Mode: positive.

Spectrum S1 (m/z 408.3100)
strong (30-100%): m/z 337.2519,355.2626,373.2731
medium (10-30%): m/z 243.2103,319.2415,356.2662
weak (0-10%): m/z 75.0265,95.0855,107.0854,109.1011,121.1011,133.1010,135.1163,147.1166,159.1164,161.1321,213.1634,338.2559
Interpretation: [M+NH4]+ of C24H38O4; a weak lead is 7alpha-hydroxy-3-oxo-5beta-cholan-24-oate, CC(CCC(=O)O)C1CCC2C3C(O)CC4CC(=O)CCC4(C)C3CCC12C or something close to it. Class: Steroids and steroid derivatives. Estimated probability 0.67. Elutes at 347 s.
Ranked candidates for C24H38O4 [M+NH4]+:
  Apocholic acid, CC(CCC(=O)O)C1CCC2=C3CCC4CC(O)CCC4(C)C3CC(O)C21C: 0.30
  7alpha-hydroxy-3-oxo-5beta-cholan-24-oate, CC(CCC(=O)O)C1CCC2C3C(O)CC4CC(=O)CCC4(C)C3CCC12C: 0.12
  not listed: 0.58
Peak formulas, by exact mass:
  m/z 373.2731 C24H37O3+ (loss of H2O + NH3)
  m/z 355.2626 C24H35O2+ (loss of 2 H2O + NH3)
  m/z 337.2519 C24H33O+ (loss of H9NO3)
  m/z 319.2415 C24H31+ (loss of H11NO4)
  m/z 243.2103 C18H27+ (loss of C6H15NO4)
  m/z 213.1634 C16H21+ (loss of C8H21NO4)
  m/z 161.1321 C12H17+
  m/z 159.1164 C12H15+
  m/z 147.1166 C11H15+
  m/z 135.1163 C10H15+
  m/z 133.1010 C10H13+
  m/z 121.1011 C9H13+
  m/z 109.1011 C8H13+
  m/z 107.0854 C8H11+
  m/z 95.0855 C7H11+

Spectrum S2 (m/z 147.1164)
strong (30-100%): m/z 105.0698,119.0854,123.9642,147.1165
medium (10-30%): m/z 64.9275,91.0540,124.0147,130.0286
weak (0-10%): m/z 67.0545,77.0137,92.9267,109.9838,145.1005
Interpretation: Best ion formula, uncertain: C11H15+. Estimated probability 0.89. Elutes at 348 s.
Peak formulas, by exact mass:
  m/z 147.1165 precursor
  m/z 119.0854 C9H11+ (loss of C2H4)
  m/z 105.0698 C8H9+ (loss of C3H6)
  m/z 91.0540 C7H7+ (loss of C4H8)
  m/z 67.0545 C5H7+ (loss of C6H8)

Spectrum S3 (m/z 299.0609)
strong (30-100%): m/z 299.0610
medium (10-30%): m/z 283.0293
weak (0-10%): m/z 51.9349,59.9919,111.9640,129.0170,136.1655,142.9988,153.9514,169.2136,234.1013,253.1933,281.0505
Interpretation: Likely metal adduct ion. This scan alone may not settle the call. Estimated probability 0.73. Elutes at 353 s.

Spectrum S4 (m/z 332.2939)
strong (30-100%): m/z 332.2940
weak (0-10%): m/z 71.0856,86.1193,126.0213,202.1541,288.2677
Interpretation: Best ion formula, uncertain: C22H38NO+. Elutes at 354 s.

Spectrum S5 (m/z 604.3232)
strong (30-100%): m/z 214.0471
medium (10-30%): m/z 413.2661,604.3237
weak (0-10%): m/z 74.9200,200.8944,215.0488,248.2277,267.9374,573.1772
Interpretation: Best ion formula, uncertain: C34H47NNaO7+. Estimated probability 0.64. Elutes at 354 s.
Ranked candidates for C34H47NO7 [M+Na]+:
  CC(CCC(=O)O)C1CCC2C3C(O)CC4CC(OC(=O)CC5C(=O)Nc6ccccc65)CCC4(C)C3CC(O)C12C (in silico): 0.23
  not listed: 0.77
Peak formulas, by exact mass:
  m/z 604.3237 precursor
  m/z 214.0471 C10H9NNaO3+

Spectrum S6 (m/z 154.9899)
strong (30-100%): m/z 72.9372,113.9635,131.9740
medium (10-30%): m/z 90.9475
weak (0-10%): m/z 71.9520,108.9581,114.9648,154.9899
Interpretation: Likely inorganic or metal-containing ion. Estimated probability 0.80. Elutes at 355 s.

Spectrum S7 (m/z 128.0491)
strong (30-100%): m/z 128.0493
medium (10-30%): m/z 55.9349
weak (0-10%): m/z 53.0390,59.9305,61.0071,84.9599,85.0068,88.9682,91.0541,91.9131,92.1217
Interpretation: Best ion formula, uncertain: C9H6N+. Another ion of the same compound would help confirm this. Elutes at 356 s.

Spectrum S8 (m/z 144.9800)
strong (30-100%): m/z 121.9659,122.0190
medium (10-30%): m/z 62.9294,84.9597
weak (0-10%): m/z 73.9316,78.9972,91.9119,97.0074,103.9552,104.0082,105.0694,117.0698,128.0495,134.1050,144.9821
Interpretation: Likely inorganic or metal-containing ion. Estimated probability 0.80. Elutes at 358 s.

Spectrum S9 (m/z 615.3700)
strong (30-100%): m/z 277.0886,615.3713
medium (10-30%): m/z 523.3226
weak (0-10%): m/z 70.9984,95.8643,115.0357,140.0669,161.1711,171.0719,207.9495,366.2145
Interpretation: Best ion formula, uncertain: C30H56NaO11+. Estimated probability 0.50. Elutes at 359 s.
Peak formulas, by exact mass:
  m/z 615.3713 precursor
  m/z 523.3226 C27H48NaO8+ (loss of C3H8O3)
  m/z 277.0886 C9H18NaO8+
  m/z 115.0357 C3H8NaO3+

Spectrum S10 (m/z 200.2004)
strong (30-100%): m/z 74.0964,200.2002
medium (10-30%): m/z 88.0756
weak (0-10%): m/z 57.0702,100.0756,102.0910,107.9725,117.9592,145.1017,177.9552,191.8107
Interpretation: C12H26NO+; most likely C12H25NO as [M+H]+. No structure assigned. Estimated probability 0.97. Elutes at 360 s.
Ranked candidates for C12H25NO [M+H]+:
  N,N-diethyloctanamide, CCCCCCCC(=O)N(CC)CC: 0.23
  Dodecanamide, CCCCCCCCCCCC(N)=O: 0.04
  not listed: 0.73
Peak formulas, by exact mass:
  m/z 200.2002 precursor
  m/z 102.0910 C5H12NO+ (loss of C7H14)
  m/z 100.0756 C5H10NO+ (loss of C7H16)
  m/z 88.0756 C4H10NO+ (loss of C8H16)
  m/z 74.0964 C4H12N+ (loss of C8H14O)
  m/z 57.0702 C4H9+ (loss of C8H17NO)

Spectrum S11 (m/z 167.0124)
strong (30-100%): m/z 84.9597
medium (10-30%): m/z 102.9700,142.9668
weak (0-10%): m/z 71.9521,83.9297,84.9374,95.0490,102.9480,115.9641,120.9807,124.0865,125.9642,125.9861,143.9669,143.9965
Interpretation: Likely inorganic or metal-containing ion. Estimated probability 0.80. Elutes at 361 s.

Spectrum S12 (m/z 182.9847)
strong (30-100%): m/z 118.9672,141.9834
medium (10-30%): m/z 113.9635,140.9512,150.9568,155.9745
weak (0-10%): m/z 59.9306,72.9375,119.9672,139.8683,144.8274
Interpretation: Likely inorganic or metal-containing ion. Estimated probability 0.80. Elutes at 361 s.

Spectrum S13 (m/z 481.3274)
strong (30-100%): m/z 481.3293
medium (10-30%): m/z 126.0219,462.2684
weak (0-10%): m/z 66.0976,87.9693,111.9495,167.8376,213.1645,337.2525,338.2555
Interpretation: Best ion formula, uncertain: C29H46NaO4+. Another ion of the same compound would help confirm this. Elutes at 361 s.

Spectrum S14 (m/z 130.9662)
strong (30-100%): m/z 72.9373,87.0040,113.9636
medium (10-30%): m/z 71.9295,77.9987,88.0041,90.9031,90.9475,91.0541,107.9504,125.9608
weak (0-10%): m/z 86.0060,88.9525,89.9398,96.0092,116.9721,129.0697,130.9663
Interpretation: Likely inorganic or metal-containing ion. Estimated probability 0.80. Elutes at 362 s.

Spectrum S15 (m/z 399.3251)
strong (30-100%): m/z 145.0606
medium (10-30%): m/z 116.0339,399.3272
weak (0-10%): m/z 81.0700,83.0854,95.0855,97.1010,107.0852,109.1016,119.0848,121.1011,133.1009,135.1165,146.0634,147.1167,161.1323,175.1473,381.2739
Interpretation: Best ion formula, uncertain: C27H43O2+. This scan alone may not settle the call. Some main peaks are unassigned, so the spectrum may be mixed. Elutes at 362 s.

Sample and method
Species: Mus musculus
Acquired on: Q Exactive
Study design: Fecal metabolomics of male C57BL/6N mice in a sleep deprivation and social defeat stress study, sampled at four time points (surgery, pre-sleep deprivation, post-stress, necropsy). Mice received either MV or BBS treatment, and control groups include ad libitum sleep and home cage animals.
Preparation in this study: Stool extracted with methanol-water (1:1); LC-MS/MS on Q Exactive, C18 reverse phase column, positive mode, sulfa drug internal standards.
Latitude and longitude as deposited: 42.06 N, 87.67 W
Time: pre sleep deprivation
Treatment: MV
Material: stool
Strain: C57BL/6N
Extract: methanol-water (1:1)
Sleep: ad libitum
Method: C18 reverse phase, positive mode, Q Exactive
Data set: ONR Primary - Stool
MassIVE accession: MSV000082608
